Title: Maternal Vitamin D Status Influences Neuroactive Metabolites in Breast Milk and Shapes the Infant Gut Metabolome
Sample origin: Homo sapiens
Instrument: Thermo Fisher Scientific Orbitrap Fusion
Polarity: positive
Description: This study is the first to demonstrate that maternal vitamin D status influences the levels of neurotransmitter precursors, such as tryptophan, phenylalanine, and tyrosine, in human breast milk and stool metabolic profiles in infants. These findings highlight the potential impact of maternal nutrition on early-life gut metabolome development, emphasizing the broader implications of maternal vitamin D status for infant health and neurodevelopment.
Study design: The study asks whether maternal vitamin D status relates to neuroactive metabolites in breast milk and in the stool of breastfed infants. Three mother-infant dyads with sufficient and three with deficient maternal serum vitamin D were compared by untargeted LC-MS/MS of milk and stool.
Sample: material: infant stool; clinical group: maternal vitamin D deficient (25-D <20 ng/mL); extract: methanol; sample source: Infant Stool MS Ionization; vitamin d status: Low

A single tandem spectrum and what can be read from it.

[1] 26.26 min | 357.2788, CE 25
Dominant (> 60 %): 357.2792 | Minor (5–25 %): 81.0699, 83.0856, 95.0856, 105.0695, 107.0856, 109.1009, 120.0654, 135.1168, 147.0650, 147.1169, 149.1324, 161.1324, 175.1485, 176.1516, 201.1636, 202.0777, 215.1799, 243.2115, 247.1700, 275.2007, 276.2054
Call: Ion formula probably C24H37O2+. Likely class: Steroids and steroid derivatives. (p = 0.83).
Annotated peaks: m/z 357.2792 precursor; m/z 275.2007 C18H27O2+ (loss of C6H10); m/z 247.1700 C16H23O2+ (loss of C8H14); m/z 243.2115 C18H27+ (loss of C6H10O2); m/z 215.1799 C16H23+ (loss of C8H14O2); m/z 201.1636 C15H21+ (loss of C9H16O2); m/z 175.1485 C13H19+ (loss of C11H18O2); m/z 161.1324 C12H17+ (loss of C12H20O2); m/z 149.1324 C11H17+; m/z 147.1169 C11H15+; m/z 135.1168 C10H15+; m/z 109.1009 C8H13+; m/z 107.0856 C8H11+; m/z 105.0695 C8H9+; m/z 95.0856 C7H11+; m/z 83.0856 C6H11+; m/z 81.0699 C6H9+
